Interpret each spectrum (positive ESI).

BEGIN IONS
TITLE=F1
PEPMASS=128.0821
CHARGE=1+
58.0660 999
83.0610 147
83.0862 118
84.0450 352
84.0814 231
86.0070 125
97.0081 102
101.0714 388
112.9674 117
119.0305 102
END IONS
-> Ion C5H10N3O+, likely [M+H]+ of C5H9N3O; structure open. Confidence 0.82. Elutes at 3.5 min.
Peak assignments: 58.0660 C3H8N+ loss of C2H2N2O | 83.0610 C4H7N2+ loss of CH3NO | 84.0450 C4H6NO+ loss of CH4N2 | 101.0714 C4H9N2O+ loss of HCN

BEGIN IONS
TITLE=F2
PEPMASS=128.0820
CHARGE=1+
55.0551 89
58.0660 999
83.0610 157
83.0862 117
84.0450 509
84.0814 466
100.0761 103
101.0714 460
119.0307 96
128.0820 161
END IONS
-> Ion C5H10N3O+, likely [M+H]+ of C5H9N3O; structure open. Confidence 0.83. Elutes at 4.8 min.
Peak assignments: 55.0551 C4H7+ loss of CH3N3O | 58.0660 C3H8N+ loss of C2H2N2O | 83.0610 C4H7N2+ loss of CH3NO | 84.0450 C4H6NO+ loss of CH4N2 | 101.0714 C4H9N2O+ loss of HCN | 128.0820 precursor

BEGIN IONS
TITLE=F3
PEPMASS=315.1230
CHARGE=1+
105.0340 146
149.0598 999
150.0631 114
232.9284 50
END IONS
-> Candidate ion formulas, none certain: C18H19O5+, score 0.74. If right, neutral C18H18O5, [M+H]+. Under C18H19O5+: assigned ions: 149.0598 C9H9O2+, 105.0340 C7H5O+. Elutes at 3.2 min.

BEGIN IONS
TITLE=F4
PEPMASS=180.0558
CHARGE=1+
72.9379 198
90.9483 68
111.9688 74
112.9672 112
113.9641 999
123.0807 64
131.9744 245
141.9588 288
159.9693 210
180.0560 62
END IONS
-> Unassigned. Elutes at 2.9 min.

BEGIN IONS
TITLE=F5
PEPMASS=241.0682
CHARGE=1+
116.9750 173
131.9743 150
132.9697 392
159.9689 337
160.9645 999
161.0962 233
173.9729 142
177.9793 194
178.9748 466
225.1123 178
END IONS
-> Tentative composition C9H14NaO6+. Another ion of the same compound would help confirm this. Much of the strong signal is not assigned to this ion. Elutes at 2.9 min.

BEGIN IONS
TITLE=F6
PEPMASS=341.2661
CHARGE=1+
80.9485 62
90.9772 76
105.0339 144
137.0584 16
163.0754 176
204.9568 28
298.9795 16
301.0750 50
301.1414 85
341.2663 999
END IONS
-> Ion formula C18H38NaO4+; adduct and structure open. Another ion of the same compound would help confirm this. Elutes at 6.0 min.

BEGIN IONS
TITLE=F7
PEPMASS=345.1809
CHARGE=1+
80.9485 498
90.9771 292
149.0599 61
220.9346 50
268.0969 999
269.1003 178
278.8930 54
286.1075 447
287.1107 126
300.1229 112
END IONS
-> Losses from the precursor: C2H7N to 300.1229, C3H9N to 286.1075. Elutes at 4.3 min.

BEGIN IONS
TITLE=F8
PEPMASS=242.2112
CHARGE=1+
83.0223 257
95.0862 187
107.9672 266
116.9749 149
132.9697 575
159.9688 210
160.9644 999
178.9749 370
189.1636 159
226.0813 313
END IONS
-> Ion formula C14H28NO2+; adduct and structure open. This scan alone may not settle the call. Much of the strong signal is not assigned to this ion. Elutes at 4.4 min.

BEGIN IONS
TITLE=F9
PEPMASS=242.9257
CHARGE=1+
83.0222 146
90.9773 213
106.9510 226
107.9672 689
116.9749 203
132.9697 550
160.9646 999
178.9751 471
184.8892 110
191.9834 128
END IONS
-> Likely inorganic or metal-containing ion. This scan alone may not settle the call. Confidence 0.77. Elutes at 6.0 min.

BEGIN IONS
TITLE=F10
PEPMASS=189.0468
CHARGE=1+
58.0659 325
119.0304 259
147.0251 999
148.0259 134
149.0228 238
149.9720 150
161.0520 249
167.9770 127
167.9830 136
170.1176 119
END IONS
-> Losses from the precursor: CO to 161.0520. Elutes at 2.0 min.

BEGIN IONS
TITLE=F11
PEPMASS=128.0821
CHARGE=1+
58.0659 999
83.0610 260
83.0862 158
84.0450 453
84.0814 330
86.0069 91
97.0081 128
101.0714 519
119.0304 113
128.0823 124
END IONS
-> Ion C5H10N3O+, likely [M+H]+ of C5H9N3O; structure open. Confidence 0.83. Elutes at 4.0 min.
Peak assignments: 58.0659 C3H8N+ loss of C2H2N2O | 83.0610 C4H7N2+ loss of CH3NO | 84.0450 C4H6NO+ loss of CH4N2 | 101.0714 C4H9N2O+ loss of HCN | 128.0823 precursor

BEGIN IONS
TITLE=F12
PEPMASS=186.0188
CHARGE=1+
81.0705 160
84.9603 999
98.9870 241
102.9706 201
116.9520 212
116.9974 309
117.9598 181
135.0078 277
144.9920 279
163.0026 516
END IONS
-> Likely inorganic or metal-containing ion. This scan alone may not settle the call. Confidence 0.78. Elutes at 5.4 min.

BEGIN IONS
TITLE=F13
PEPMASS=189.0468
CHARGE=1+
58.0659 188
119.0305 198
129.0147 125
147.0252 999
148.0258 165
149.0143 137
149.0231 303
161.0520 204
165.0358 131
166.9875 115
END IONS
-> Losses from the precursor: CO to 161.0520. Elutes at 3.4 min.

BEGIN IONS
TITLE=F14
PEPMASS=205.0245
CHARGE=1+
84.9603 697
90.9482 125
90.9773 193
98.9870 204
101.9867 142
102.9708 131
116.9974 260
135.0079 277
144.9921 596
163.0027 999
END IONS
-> Likely inorganic or metal-containing ion. Confidence 0.80. Elutes at 4.1 min.

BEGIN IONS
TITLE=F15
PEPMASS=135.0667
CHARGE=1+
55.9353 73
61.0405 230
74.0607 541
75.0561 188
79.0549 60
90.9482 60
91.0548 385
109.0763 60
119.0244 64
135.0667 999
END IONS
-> Tentative composition C6H7N4+. Elutes at 2.0 min.

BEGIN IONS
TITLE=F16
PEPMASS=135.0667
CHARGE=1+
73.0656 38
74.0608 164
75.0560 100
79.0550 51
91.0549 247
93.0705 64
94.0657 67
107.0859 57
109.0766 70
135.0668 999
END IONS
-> Tentative composition C6H7N4+. Elutes at 3.3 min.

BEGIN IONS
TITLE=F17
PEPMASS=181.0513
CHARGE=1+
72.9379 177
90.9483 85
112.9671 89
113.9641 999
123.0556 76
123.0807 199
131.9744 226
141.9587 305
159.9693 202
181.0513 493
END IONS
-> Unknown. Elutes at 3.5 min.

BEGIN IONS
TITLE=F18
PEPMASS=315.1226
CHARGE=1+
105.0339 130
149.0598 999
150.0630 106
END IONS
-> Tentative composition C18H19O5+. Another ion of the same compound would help confirm this. Confidence 0.71. Elutes at 2.3 min.
Peak assignments: 105.0339 C7H5O+ | 149.0598 C9H9O2+ loss of C9H10O3

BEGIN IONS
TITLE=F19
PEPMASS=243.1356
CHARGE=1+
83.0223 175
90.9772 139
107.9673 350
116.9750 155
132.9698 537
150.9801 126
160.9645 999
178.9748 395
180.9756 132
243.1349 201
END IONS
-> Ion formula C14H20NaO2+; adduct and structure open. Another ion of the same compound would help confirm this. Much of the strong signal is not assigned to this ion. Elutes at 5.3 min.

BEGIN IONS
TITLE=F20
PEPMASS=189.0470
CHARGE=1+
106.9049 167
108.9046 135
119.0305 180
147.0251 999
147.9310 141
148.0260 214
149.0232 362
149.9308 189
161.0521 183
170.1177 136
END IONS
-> Losses from the precursor: CO to 161.0521. Elutes at 5.5 min.

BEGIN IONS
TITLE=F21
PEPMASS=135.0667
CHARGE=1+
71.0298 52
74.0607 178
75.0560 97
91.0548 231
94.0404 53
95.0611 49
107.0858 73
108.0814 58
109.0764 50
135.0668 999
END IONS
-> Tentative composition C6H7N4+. Elutes at 3.9 min.

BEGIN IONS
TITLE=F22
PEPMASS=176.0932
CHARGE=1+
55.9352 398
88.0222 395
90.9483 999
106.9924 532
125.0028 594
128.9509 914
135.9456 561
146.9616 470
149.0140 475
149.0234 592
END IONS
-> Unassigned. Elutes at 2.9 min.

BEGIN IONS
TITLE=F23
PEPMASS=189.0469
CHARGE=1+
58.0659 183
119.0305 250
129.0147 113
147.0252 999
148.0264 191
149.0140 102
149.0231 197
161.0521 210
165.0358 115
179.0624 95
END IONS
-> Losses from the precursor: CO to 161.0521. Elutes at 4.2 min.

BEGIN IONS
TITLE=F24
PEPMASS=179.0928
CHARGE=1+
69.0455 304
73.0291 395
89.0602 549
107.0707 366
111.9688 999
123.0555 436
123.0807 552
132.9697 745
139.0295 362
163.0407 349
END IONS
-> By mass alone: 123.0807 C8H11O+, 123.0555 C6H7N2O+, 107.0707 C4H11O3+, 89.0602 C4H9O2+. Elutes at 3.0 min.

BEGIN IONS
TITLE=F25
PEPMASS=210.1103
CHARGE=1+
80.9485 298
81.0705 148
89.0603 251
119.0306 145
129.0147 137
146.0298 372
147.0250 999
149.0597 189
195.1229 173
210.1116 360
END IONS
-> Ion formula C9H17NNaO3+; adduct and structure open. Another ion of the same compound would help confirm this. Much of the strong signal is not assigned to this ion. Elutes at 6.0 min.

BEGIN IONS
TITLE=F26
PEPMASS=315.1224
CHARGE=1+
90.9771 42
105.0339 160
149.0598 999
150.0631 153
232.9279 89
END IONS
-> Candidate ion formulas, none certain: C18H19O5+, score 0.30. Elutes at 3.8 min.

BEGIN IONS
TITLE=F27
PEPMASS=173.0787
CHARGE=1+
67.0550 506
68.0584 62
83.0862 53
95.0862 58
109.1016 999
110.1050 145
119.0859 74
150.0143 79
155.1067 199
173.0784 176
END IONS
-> Tentative composition C6H14NaO4+. This spectrum alone may not be enough to confirm it. Much of the strong signal is not assigned to this ion. Elutes at 3.2 min.

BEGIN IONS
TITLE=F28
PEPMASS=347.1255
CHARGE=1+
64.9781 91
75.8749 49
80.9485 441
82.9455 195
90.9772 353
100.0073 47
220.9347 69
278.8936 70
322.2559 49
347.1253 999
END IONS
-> Ion formula C20H20NaO4+; adduct and structure open. Another ion of the same compound would help confirm this. Elutes at 5.4 min.

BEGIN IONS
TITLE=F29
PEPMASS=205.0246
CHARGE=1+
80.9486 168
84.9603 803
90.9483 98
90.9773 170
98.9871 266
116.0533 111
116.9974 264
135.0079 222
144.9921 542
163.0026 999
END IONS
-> Likely inorganic or metal-containing ion. Confidence 0.80. Elutes at 4.6 min.

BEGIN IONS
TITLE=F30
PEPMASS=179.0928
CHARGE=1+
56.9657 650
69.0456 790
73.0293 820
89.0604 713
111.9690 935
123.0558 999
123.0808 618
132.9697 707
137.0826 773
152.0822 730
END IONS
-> Losses from the precursor: HCN to 152.0822, C2H2O to 137.0826. By mass alone: 152.0822 C7H10N3O+, 137.0826 C6H9N4+, 123.0808 C8H11O+, 123.0558 C6H7N2O+, 89.0604 C4H9O2+. Elutes at 4.0 min.

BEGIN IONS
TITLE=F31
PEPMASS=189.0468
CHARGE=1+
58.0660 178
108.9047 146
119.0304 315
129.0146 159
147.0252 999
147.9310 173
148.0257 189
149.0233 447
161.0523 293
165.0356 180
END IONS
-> Losses from the precursor: CO to 161.0523. Elutes at 5.1 min.

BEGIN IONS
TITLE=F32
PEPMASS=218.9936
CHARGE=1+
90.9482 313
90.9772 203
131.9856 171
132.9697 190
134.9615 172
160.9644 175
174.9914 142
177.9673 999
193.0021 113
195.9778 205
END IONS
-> Likely inorganic or metal-containing ion. Confidence 0.80. Elutes at 1.9 min.

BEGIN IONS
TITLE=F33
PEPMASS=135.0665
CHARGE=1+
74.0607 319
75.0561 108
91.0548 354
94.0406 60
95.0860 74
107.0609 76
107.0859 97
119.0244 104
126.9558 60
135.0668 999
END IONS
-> Tentative composition C6H7N4+. Elutes at 2.9 min.

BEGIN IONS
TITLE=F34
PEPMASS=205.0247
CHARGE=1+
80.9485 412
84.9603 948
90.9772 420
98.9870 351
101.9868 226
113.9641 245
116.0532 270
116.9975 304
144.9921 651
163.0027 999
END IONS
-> Likely inorganic or metal-containing ion. Confidence 0.80. Elutes at 5.2 min.

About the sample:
Mass spectrometer: Q Exactive
Study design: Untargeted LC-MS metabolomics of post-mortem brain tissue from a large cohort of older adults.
Material: standard mix
Run type: standard
Data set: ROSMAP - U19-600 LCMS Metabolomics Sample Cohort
Tags: brain
